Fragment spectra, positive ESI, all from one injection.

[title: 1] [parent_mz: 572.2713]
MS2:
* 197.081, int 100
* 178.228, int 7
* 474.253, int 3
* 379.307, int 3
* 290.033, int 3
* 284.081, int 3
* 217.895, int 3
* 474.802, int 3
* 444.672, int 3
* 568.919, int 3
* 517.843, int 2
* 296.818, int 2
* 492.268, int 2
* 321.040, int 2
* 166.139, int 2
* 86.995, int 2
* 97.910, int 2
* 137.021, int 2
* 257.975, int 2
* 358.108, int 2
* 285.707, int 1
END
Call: Likely formula C27H38O12 ([M+NH4]+, ion C27H42NO12+). This scan alone may not settle the call. Estimated probability 0.87. CE 25.

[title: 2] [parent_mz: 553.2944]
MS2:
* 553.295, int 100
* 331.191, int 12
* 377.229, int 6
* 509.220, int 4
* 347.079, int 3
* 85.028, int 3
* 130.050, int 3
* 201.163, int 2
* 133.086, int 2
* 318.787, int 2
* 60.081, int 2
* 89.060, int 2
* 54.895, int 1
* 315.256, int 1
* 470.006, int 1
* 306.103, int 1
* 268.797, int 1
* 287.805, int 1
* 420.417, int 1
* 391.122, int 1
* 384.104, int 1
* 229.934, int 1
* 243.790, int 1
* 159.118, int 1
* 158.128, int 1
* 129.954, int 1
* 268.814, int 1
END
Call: Low-mass fragments fit 133.086 C6H13O3+, 130.050 C5H8NO3+, 89.060 C4H9O2+, 85.028 C4H5O2+, 60.081 C3H10N+. Often a marker: 133.086 (polyethylene glycol unit), 85.028 (the acylcarnitine marker); isomers are possible. CE 20.

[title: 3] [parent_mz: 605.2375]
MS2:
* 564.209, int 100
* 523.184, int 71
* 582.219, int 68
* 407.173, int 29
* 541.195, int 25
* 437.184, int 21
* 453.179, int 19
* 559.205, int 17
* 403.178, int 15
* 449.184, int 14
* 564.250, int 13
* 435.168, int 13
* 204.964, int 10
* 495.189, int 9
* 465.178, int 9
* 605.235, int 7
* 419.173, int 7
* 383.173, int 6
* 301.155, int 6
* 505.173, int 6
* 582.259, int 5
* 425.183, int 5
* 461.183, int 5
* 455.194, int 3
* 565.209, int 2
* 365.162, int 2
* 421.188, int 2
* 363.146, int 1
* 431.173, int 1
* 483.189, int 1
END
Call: Best ion formula, uncertain: C33H34N4NaO6+. CE 20.

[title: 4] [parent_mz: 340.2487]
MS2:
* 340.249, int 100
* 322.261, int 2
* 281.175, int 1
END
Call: Precursor loses C3H9N to 281.175. Ion formula C19H34NO4+; adduct and structure open. This ion alone may not settle the call. CE 10.

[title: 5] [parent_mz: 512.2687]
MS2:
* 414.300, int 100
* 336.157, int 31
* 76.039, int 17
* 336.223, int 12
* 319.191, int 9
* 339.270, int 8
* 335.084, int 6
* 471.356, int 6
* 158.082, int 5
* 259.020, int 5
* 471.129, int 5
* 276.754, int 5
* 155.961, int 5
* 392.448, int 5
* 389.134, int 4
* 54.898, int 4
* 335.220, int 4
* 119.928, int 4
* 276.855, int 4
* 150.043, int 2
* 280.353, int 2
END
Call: Low-mass fragments fit 158.082 C7H12NO3+, 76.039 C2H6NO2+. CE 10.

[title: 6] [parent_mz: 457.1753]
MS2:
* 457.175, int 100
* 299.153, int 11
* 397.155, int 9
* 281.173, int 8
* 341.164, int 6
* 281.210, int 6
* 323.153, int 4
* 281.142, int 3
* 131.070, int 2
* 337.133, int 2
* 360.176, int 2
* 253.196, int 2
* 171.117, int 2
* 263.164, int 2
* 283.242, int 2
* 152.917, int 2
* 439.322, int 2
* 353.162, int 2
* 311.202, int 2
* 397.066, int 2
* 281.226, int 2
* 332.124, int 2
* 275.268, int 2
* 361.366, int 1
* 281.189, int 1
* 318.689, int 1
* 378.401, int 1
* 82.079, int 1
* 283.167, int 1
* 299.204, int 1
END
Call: Precursor loses C2H4O2 to 397.155, C6H8O6 to 281.142. Low-mass fragments fit 171.117 C13H15+, 131.070 C6H11O3+. CE 15.

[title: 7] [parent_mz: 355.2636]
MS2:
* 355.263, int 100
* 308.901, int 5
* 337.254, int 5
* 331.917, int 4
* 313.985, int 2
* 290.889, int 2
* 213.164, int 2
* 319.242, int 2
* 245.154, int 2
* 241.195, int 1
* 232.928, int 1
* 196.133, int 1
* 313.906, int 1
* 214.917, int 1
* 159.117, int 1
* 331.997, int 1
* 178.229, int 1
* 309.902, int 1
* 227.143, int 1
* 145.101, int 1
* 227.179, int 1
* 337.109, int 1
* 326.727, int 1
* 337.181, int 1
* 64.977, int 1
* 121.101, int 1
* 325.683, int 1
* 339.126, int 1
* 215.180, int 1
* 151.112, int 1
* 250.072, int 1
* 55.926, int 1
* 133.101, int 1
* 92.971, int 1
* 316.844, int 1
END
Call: Precursor loses H2O to 337.254, 2 H2O to 319.242. Best ion formula, uncertain: C24H35O2+. CE 15.

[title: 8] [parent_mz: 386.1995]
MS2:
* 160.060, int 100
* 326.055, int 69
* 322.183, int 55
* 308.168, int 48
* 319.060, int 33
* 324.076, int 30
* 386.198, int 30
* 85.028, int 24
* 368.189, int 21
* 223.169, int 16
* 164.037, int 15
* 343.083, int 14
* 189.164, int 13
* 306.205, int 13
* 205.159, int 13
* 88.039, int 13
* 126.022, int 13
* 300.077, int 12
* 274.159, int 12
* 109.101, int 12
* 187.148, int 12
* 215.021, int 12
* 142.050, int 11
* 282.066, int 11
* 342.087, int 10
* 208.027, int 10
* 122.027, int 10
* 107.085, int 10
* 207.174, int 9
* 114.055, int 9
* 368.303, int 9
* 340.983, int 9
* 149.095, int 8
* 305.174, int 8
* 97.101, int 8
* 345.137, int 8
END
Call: Precursor loses H2O to 368.189, CH2O2 + H2O to 322.183. Likely formula C19H31NO5S ([M+H]+, ion C19H32NO5S+). This scan alone may not settle the call. Estimated probability 0.71. CE 20.

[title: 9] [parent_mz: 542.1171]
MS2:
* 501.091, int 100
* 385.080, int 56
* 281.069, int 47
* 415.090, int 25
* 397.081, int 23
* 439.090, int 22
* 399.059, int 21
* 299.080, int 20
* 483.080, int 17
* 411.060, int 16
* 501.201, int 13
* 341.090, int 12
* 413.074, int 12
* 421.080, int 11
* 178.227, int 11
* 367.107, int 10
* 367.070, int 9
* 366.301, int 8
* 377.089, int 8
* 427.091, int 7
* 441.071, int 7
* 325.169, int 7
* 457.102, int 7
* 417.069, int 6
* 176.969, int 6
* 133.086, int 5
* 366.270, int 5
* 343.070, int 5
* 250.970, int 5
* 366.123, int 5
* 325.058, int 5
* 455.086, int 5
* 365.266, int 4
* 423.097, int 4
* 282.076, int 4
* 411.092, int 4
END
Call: Precursor loses C5H7NO3 to 413.074. Low-mass fragments fit 133.086 C6H13O3+. CE 20.

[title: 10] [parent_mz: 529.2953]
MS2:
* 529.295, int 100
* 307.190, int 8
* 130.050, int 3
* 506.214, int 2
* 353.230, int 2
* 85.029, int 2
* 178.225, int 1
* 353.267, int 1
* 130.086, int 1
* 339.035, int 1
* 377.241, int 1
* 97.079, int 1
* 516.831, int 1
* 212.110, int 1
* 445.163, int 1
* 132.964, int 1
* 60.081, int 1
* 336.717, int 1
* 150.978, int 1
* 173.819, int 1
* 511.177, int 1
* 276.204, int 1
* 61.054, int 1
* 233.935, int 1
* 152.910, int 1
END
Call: Low-mass fragments fit 130.086 C6H12NO2+, 130.050 C5H8NO3+, 85.029 C4H5O2+, 60.081 C3H10N+. Often a marker: 85.029 (the acylcarnitine marker); isomers are possible. CE 20.

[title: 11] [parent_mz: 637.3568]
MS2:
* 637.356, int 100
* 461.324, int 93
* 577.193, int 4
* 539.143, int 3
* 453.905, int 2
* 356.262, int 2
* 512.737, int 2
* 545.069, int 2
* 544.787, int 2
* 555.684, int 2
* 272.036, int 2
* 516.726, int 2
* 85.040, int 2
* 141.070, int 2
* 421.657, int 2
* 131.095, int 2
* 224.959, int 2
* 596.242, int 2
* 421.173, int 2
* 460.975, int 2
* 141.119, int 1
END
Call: Precursor loses C6H8O6 to 461.324. Best ion formula, uncertain: C32H54NaO11+. This scan alone may not settle the call. Estimated probability 0.79. CE 15.

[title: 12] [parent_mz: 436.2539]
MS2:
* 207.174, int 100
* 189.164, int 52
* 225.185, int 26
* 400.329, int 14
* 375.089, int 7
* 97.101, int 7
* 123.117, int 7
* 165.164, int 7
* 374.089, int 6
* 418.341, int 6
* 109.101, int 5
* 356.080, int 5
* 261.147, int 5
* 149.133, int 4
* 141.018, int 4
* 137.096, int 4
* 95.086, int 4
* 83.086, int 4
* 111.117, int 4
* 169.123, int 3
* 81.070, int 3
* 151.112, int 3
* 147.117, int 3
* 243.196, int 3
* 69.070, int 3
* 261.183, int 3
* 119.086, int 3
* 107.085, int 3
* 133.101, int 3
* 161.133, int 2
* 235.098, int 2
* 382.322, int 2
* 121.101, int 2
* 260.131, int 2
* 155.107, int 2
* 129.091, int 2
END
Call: Likely formula C20H34O9 ([M+NH4]+, ion C20H38NO9+). Estimated probability 0.90. CE 20.

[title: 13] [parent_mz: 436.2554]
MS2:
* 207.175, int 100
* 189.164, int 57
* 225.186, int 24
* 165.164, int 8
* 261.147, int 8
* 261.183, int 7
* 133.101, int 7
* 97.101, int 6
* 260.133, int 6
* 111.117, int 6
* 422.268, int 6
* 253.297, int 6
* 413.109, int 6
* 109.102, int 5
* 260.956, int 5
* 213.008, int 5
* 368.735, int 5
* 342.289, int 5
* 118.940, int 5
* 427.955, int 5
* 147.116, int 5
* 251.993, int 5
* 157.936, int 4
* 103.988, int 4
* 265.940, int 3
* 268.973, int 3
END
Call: Likely formula C20H34O9 ([M+NH4]+, ion C20H38NO9+). This scan alone may not settle the call. Estimated probability 0.91. CE 20.

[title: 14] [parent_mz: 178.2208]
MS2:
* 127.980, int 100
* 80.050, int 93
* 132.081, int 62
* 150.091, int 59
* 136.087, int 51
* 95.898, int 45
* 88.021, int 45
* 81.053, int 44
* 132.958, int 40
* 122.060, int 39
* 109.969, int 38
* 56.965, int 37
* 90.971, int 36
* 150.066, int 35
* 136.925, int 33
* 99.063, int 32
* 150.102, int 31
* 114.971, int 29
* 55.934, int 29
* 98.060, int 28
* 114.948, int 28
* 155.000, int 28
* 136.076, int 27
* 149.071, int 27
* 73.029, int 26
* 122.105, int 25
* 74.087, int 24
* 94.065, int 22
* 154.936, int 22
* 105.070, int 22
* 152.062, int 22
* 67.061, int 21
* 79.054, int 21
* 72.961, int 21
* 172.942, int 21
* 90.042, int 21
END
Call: No confident match or formula. CE 30.

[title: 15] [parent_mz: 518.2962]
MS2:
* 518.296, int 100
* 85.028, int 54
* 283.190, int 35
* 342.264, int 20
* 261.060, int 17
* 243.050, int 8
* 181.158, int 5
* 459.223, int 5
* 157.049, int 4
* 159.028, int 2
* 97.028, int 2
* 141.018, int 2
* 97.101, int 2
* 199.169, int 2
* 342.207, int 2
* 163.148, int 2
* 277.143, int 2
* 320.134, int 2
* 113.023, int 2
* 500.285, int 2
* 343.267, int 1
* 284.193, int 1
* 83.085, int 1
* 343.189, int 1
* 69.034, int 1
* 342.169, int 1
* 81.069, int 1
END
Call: Precursor loses C6H8O6 to 342.264. Best ion formula, uncertain: C25H44NO10+. Estimated probability 0.65. CE 25.

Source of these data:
Study organism: Homo sapiens
Data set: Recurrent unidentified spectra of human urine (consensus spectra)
